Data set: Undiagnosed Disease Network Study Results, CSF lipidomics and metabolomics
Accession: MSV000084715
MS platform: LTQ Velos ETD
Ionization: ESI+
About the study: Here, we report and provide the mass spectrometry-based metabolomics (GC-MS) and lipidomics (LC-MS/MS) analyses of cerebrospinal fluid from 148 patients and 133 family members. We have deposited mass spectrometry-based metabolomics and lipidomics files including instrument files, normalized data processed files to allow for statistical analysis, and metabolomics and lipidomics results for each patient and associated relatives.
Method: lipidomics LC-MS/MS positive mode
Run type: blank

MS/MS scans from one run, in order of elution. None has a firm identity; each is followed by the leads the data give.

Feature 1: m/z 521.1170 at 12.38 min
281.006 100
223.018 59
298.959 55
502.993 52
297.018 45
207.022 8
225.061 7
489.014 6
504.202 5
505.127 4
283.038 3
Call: Reads as siloxane background ion. This scan alone may not settle the call.

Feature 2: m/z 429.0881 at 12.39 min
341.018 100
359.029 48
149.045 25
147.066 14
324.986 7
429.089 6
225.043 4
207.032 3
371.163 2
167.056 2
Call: Reads as siloxane background ion.

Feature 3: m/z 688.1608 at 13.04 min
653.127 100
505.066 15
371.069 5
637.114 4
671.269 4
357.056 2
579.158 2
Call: Reads as siloxane background ion. This scan alone may not settle the call.

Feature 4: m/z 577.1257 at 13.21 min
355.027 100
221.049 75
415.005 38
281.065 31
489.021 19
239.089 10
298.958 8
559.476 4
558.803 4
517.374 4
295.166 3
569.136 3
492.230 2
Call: Reads as siloxane background ion. This scan alone may not settle the call.

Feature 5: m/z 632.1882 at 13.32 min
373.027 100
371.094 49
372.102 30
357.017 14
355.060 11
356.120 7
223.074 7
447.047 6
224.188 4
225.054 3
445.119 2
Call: Reads as siloxane background ion. This scan alone may not settle the call.

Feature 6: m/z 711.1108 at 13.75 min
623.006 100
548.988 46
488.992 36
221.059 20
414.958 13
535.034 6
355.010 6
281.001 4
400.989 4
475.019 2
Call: Reads as siloxane background ion. This scan alone may not settle the call.

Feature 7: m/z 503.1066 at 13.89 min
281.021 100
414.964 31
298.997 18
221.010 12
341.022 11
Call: Reads as siloxane background ion. This scan alone may not settle the call.

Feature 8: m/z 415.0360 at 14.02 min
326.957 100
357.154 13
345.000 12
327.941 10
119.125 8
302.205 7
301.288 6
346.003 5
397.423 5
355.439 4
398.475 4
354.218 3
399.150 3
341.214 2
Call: Reads as inorganic or metal-containing ion. This scan alone may not settle the call.

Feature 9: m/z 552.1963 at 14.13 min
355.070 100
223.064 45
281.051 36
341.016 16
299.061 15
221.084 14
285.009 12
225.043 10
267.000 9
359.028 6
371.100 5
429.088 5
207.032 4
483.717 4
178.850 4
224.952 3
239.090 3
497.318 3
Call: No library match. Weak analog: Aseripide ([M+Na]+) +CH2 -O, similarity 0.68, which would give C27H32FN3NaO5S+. Formula: undetermined.

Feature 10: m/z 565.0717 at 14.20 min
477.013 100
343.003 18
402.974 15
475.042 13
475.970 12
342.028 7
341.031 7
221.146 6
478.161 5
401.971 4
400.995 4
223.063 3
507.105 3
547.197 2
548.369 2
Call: Reads as siloxane background ion. This scan alone may not settle the call.

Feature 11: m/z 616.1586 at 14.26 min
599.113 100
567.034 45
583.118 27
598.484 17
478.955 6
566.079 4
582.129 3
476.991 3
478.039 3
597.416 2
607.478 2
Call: Reads as siloxane background ion. This scan alone may not settle the call.

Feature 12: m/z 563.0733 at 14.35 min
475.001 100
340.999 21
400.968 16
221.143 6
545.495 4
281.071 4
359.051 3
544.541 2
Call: Reads as siloxane background ion. This scan alone may not settle the call.

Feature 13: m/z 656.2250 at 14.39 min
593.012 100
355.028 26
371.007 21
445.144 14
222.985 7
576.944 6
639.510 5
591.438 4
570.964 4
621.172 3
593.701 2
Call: Reads as siloxane background ion. This scan alone may not settle the call.

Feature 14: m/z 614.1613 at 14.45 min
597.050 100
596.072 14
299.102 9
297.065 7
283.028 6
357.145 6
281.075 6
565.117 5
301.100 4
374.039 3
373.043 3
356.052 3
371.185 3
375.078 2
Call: Reads as siloxane background ion. This scan alone may not settle the call.

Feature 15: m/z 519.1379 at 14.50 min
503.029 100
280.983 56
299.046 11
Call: Reads as siloxane background ion. This scan alone may not settle the call.

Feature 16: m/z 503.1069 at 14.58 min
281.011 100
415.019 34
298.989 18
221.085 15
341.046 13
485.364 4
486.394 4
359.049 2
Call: Reads as siloxane background ion. This scan alone may not settle the call.

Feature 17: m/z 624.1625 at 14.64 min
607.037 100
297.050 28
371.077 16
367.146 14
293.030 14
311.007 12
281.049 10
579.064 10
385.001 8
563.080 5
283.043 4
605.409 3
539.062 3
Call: Reads as siloxane background ion. This scan alone may not settle the call.

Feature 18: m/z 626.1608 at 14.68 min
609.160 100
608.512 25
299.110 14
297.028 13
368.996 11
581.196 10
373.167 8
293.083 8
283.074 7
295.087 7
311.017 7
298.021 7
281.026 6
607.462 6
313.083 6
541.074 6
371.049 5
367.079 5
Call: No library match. Formula candidates: C20H36NO19S+ (score 0.11, explains 80%).

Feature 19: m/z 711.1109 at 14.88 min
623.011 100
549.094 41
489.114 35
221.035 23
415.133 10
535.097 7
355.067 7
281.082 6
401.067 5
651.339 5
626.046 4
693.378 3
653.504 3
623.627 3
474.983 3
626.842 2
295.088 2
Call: Reads as siloxane background ion. This scan alone may not settle the call.

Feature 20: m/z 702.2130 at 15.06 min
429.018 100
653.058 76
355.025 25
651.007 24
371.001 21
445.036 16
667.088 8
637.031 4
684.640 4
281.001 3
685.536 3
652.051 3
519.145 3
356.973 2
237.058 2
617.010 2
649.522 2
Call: Reads as siloxane background ion. This scan alone may not settle the call.

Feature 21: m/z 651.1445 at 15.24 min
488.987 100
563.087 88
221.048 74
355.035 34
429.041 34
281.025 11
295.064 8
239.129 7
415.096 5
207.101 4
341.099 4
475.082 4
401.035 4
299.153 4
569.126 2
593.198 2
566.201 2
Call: Reads as siloxane background ion. This scan alone may not settle the call.

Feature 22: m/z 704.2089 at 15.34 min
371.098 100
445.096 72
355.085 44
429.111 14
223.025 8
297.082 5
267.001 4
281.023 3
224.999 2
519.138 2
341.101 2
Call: Reads as siloxane background ion. This scan alone may not settle the call.

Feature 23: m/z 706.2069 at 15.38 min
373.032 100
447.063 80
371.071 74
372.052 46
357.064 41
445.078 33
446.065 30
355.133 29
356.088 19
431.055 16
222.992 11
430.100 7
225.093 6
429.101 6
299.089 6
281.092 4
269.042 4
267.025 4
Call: Reads as siloxane background ion. This scan alone may not settle the call.

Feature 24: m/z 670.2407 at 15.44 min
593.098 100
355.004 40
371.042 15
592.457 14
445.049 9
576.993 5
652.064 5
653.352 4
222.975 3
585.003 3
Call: Reads as siloxane background ion. This scan alone may not settle the call.

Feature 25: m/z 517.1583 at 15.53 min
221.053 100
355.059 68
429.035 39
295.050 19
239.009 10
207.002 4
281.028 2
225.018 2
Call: Reads as siloxane background ion. This scan alone may not settle the call.
